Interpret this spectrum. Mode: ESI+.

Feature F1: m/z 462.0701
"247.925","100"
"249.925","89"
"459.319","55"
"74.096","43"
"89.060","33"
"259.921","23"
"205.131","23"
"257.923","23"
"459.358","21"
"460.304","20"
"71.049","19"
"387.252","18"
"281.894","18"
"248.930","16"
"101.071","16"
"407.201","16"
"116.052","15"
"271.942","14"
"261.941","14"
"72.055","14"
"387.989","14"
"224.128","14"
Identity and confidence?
By mass alone: 101.071 C4H9N2O+, 89.060 C4H9O2+, 74.096 C4H12N+, 71.049 C4H7O+. Possible markers: 89.060 (polyethylene glycol unit). No confident formula. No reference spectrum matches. RT = 52.7 min

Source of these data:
MS platform: maXis
Preparation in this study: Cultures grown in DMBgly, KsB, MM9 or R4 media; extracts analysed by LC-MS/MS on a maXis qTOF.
Medium: MM9
Run type: medium control
Data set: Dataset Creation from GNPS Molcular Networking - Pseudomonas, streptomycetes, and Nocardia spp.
